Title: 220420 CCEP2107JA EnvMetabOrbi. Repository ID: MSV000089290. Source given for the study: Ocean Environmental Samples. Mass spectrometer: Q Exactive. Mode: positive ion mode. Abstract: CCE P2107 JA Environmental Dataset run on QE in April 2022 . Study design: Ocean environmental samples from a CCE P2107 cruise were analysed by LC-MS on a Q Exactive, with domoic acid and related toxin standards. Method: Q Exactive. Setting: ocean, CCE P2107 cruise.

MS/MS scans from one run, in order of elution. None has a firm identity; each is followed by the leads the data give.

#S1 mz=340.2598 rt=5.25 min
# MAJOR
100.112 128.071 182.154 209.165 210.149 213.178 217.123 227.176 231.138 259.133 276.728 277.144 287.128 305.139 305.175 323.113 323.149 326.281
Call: Small ions: 128.071 C6H10NO2+, 100.112 C6H14N+.

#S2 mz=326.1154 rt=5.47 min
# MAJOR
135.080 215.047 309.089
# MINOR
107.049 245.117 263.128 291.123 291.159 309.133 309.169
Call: [M+NH4]+ of C15H17O5P; best candidate, uncertain: CC(C)(c1ccc(O)cc1)c1ccc(OP(=O)(O)O)cc1. Confidence 0.53.
Possible structures for C15H17O5P [M+NH4]+ (probability): CC(C)(c1ccc(O)cc1)c1ccc(OP(=O)(O)O)cc1, p=0.53; other, p=0.47
Peak assignments: 107.049 = C7H7O+; 215.047 = C9H12O4P+; 309.089 = C15H18O5P+ loss of NH3

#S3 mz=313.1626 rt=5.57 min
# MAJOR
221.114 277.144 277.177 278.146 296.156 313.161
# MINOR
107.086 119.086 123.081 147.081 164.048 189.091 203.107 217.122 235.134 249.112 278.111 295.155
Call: Ion C14H26NaO6+, likely [M+Na]+ of C14H26O6; structure open. Another ion of the same compound would help confirm this. Confidence 0.80.
Peak assignments: 107.086 = C8H11+; 119.086 = C9H11+; 123.081 = C8H11O+; 147.081 = C10H11O+; 189.091 = C12H13O2+; 203.107 = C13H15O2+; 217.122 = C14H17O2+ loss of H9NaO4; 221.114 = C11H18NaO3+ loss of C3H8O3; 235.134 = C14H19O3+ loss of H7NaO3; 313.161 = C14H26NaO6+ precursor

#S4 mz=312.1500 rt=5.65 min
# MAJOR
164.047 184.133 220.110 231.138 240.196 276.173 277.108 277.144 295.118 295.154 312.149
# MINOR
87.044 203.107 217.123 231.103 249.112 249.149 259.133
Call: Neutral losses: HCl to 276.173. Small ions: 87.044 C4H7O2+.

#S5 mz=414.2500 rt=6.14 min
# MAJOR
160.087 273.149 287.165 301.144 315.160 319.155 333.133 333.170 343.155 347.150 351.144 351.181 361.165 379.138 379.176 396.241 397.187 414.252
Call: Neutral losses: H2O to 396.241. Small ions: 160.087 C9H10N3+.

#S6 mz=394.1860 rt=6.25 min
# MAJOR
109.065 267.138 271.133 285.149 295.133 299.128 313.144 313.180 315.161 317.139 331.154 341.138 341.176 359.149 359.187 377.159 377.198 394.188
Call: Ion C20H28NO7+, likely [M+NH4]+ of C20H24O7; structure open. Confidence 0.98.
Peak assignments: 109.065 = C7H9O+; 267.138 = C18H19O2+; 271.133 = C17H19O3+; 285.149 = C18H21O3+; 295.133 = C19H19O3+ loss of CH9NO4; 299.128 = C18H19O4+ loss of C2H9NO3; 313.144 = C19H21O4+ loss of CH7NO3; 317.139 = C18H21O5+ loss of C2H7NO2; 331.154 = C19H23O5+ loss of CH5NO2; 341.138 = C20H21O5+ loss of 2 H2O + NH3; 359.149 = C20H23O6+ loss of H2O + NH3; 394.188 = C20H28NO7+ precursor

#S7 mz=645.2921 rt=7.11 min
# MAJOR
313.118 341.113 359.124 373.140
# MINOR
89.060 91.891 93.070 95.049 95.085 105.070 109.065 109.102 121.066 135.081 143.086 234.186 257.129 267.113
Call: Ranked ion formulas (unconfirmed): C35H41N4O8+ (94% of fragment height).

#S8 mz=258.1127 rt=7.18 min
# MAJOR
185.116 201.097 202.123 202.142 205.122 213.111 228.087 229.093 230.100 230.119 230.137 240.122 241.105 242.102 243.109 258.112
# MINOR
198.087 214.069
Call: Tentative composition C15H16NO3+. Another ion of the same compound would help confirm this. Some main peaks are unassigned, so the spectrum may be mixed.

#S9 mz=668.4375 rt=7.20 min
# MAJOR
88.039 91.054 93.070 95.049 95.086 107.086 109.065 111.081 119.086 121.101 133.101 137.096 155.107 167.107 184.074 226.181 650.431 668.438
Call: Small ions: 167.107 C10H15O2+, 155.107 C9H15O2+, 137.096 C9H13O+, 119.086 C9H11+, 111.081 C7H11O+, 109.065 C7H9O+, 107.086 C8H11+, 95.086 C7H11+, 95.049 C6H7O+, 93.070 C7H9+, 91.054 C7H7+, 88.039 C3H6NO2+.

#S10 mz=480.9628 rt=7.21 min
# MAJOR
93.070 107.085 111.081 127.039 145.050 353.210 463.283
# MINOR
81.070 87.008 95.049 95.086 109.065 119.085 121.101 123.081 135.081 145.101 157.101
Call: Small ions: 157.101 C12H13+, 145.050 C6H9O4+, 127.039 C6H7O3+, 123.081 C8H11O+, 119.085 C9H11+, 111.081 C7H11O+, 109.065 C7H9O+, 107.085 C8H11+, 95.086 C7H11+, 95.049 C6H7O+, 93.070 C7H9+, 87.008 C3H3O3+, 81.070 C6H9+.

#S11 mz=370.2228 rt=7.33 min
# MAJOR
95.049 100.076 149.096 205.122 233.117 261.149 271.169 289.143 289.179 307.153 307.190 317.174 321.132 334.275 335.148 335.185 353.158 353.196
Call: Ion C19H32NO6+, likely [M+NH4]+ of C19H28O6; structure open.

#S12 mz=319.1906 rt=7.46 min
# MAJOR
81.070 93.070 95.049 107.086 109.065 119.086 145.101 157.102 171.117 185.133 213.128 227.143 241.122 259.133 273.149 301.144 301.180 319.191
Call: The ion is C19H27O4+. Confidence 1.00.
Peak assignments: 81.070 = C6H9+; 93.070 = C7H9+; 95.049 = C6H7O+; 107.086 = C8H11+; 109.065 = C7H9O+; 119.086 = C9H11+; 157.102 = C12H13+; 171.117 = C13H15+; 185.133 = C14H17+; 213.128 = C15H17O+; 227.143 = C16H19O+ loss of C3H8O3; 241.122 = C16H17O2+ loss of C3H10O2; 259.133 = C16H19O3+ loss of C3H8O; 273.149 = C17H21O3+ loss of C2H6O; 301.180 = C19H25O3+ loss of H2O; 319.191 = C19H27O4+ precursor

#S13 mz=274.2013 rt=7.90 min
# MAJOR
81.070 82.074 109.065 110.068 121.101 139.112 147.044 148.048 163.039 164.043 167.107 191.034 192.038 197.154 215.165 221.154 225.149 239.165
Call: Ion C14H28NO4+, likely [M+NH4]+ of C14H24O4; structure open. Confidence 0.85.
Peak assignments: 81.070 = C6H9+; 109.065 = C7H9O+; 139.112 = C9H15O+; 197.154 = C12H21O2+ loss of C2H7NO2; 215.165 = C12H23O3+ loss of C2H5NO; 221.154 = C14H21O2+ loss of 2 H2O + NH3; 225.149 = C13H21O3+ loss of CH7NO; 239.165 = C14H23O3+ loss of H2O + NH3

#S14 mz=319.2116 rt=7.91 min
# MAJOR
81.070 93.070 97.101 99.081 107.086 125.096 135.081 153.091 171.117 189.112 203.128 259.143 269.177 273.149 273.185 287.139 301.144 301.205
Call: Small ions: 125.096 C8H13O+, 107.086 C8H11+, 99.081 C6H11O+, 97.101 C7H13+, 93.070 C7H9+, 81.070 C6H9+.

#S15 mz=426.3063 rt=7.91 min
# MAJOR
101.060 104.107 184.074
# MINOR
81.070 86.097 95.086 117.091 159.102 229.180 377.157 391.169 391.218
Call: Small ions: 104.107 C5H14NO+, 101.060 C5H9O2+. Ranked ion formulas (unconfirmed): C20H44NO8+ (76% of fragment height).
